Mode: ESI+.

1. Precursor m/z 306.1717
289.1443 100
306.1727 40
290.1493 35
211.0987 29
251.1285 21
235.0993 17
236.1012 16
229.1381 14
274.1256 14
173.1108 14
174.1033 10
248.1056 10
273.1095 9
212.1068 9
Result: Neutral losses: NH3 to 289.1443. Likely formula C18H19N5 ([M+H]+, ion C18H20N5+). This scan alone may not settle the call. Retention 170 s.

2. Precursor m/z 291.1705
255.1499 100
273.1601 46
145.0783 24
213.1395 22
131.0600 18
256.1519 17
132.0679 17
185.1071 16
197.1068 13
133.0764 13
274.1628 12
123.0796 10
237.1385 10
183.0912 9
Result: Neutral losses: H2O to 273.1601, 2 H2O to 255.1499, 3 H2O to 237.1385. Fragment formulas: 273.1601 C16H21N2O2+, 255.1499 C16H19N2O+, 213.1395 C14H17N2+, 131.0600 C8H7N2+. Likely formula C16H22N2O3 ([M+H]+, ion C16H23N2O3+). Retention 158 s.

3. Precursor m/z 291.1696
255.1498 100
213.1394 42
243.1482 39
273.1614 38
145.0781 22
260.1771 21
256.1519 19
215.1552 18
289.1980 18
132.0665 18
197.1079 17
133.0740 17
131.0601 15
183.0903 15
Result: Neutral losses: H2O to 273.1614, 2 H2O to 255.1498. Main product ions: 273.1614 C16H21N2O2+, 255.1498 C16H19N2O+, 243.1482 C15H19N2O+, 215.1552 C14H19N2+, 213.1394 C14H17N2+, 132.0665 C5H10NO3+. Best ion formula, uncertain: C16H23N2O3+. Retention 157 s.

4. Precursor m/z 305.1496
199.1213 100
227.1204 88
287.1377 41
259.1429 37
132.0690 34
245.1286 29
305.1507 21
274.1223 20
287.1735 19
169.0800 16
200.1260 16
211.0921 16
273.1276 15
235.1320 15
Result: Neutral losses: C2H4O2 to 245.1286. Peaks explained: 227.1204 C14H15N2O+, 199.1213 C13H15N2+. Best ion formula, uncertain: C16H21N2O4+. Retention 191 s.

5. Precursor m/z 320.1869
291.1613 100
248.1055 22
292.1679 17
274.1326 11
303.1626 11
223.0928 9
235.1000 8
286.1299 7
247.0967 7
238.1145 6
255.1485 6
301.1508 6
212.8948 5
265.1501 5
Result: Neutral losses: NH3 to 303.1626. Candidate ion formulas, none certain: C18H27ClN3+ (score 0.44, explains 65%). Retention 177 s.

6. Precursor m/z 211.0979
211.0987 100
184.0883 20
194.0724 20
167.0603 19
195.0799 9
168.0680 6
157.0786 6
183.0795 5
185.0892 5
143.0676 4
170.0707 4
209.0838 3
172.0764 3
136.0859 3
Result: Neutral losses: NH3 to 194.0724, HCN to 184.0883. Peaks explained: 194.0724 C12H8N3+, 184.0883 C11H10N3+, 170.0707 C10H8N3+, 167.0603 C11H7N2+. Tentatively 2,3-Phenazinediamine, Nc1cc2nc3ccccc3nc2cc1N or a related isomer (C12H10N4, [M+H]+). Retention 182 s.
Candidates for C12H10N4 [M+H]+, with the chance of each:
0.45 2,3-Phenazinediamine, Nc1cc2nc3ccccc3nc2cc1N
0.05 phenazine-2,8-diamine, Nc1ccc2nc3ccc(N)cc3nc2c1
0.05 phenazine-2,7-diamine, Nc1ccc2nc3cc(N)ccc3nc2c1
0.03 phenazine-1,3-diamine, Nc1cc(N)c2nc3ccccc3nc2c1
0.42 other

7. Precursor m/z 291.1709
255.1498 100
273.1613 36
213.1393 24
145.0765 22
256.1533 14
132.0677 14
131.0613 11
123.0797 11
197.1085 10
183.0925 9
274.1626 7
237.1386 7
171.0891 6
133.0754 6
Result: Neutral losses: H2O to 273.1613, 2 H2O to 255.1498. Main product ions: 273.1613 C16H21N2O2+, 255.1498 C16H19N2O+. Likely formula C16H22N2O3 ([M+H]+, ion C16H23N2O3+). Retention 159 s.

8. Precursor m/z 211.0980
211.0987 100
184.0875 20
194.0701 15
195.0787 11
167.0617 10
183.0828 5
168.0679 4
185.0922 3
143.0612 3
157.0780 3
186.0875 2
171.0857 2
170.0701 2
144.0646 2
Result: Neutral losses: HCN to 184.0875. Tentatively 2,3-Phenazinediamine, Nc1cc2nc3ccccc3nc2cc1N or a related isomer (C12H10N4, [M+H]+). Retention 183 s.
Candidates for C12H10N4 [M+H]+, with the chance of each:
0.46 2,3-Phenazinediamine, Nc1cc2nc3ccccc3nc2cc1N
0.05 phenazine-2,8-diamine, Nc1ccc2nc3ccc(N)cc3nc2c1
0.05 phenazine-2,7-diamine, Nc1ccc2nc3cc(N)ccc3nc2c1
0.03 phenazine-1,3-diamine, Nc1cc(N)c2nc3ccccc3nc2c1
0.41 other

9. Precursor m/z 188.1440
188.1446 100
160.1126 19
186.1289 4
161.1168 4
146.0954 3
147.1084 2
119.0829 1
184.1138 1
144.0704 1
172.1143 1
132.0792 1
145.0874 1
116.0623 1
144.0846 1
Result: Neutral losses: C2H4 to 160.1126. Likely formula C13H17N ([M+H]+, ion C13H18N+). This scan alone may not settle the call. Retention 196 s.
Candidates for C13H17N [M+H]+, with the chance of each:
0.16 1,2,3,4,5,6,7,8-octahydroacridine, c1c2c(nc3c1CCCC3)CCCC2
0.04 7-methyl-1-azatricyclo[7.3.1.05,13]trideca-5,7,9(13)-triene, Cc1cc2c3c(c1)CCCN3CCC2
0.03 1,2,3,4,7,8,9,10-octahydrophenanthridine, c1nc2c(c3c1CCCC3)CCCC2
0.77 other

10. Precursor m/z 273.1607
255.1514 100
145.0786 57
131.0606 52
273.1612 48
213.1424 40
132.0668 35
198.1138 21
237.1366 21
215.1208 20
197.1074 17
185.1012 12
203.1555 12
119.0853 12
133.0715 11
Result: Neutral losses: H2O to 255.1514, C2H4O2 to 213.1424. Candidate ion formulas, none certain: C13H25N2O2S+ (score 0.41, explains 68%). Retention 160 s.

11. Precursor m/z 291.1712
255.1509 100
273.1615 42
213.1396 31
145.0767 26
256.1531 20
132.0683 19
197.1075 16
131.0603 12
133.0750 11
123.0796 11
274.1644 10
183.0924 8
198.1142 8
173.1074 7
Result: Neutral losses: H2O to 273.1615, 2 H2O to 255.1509. Fragment formulas: 273.1615 C16H21N2O2+, 255.1509 C16H19N2O+, 213.1396 C14H17N2+. Likely formula C16H22N2O3 ([M+H]+, ion C16H23N2O3+). Retention 160 s.

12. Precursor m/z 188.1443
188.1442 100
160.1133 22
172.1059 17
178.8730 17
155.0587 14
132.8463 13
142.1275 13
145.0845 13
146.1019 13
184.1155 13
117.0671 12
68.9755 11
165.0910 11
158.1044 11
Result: Neutral losses: C2H4 to 160.1133. Best ion formula, uncertain: C13H18N+. This scan alone may not settle the call. Some main peaks are unassigned, so the spectrum may be mixed. Retention 185 s.

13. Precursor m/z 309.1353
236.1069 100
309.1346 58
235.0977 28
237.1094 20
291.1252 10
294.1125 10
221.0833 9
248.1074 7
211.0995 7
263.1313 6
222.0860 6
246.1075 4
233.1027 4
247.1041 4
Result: Reads as metal adduct ion. Retention 196 s.

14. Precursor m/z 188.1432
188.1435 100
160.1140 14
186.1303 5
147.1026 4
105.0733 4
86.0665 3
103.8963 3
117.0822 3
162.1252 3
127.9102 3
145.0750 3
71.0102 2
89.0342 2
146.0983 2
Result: Neutral losses: C2H4 to 160.1140, C3H6 to 146.0983. Fragment formulas: 160.1140 C11H14N+, 146.0983 C10H12N+. Likely formula C13H17N ([M+H]+, ion C13H18N+). Retention 183 s.

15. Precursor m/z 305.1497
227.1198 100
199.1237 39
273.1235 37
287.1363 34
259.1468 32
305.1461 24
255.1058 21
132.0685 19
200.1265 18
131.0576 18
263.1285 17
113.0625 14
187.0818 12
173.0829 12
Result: Neutral losses: CH4O to 273.1235, CH2O2 to 259.1468. Assigned ions: 287.1363 C16H19N2O3+, 273.1235 C15H17N2O3+, 227.1198 C14H15N2O+, 199.1237 C13H15N2+. Best ion formula, uncertain: C16H21N2O4+. Retention 189 s.

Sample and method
Mass spectrometer: impact
Method: injection 20 uL
Extract: carbon solid-phase filter
Material: sea surface water
Title: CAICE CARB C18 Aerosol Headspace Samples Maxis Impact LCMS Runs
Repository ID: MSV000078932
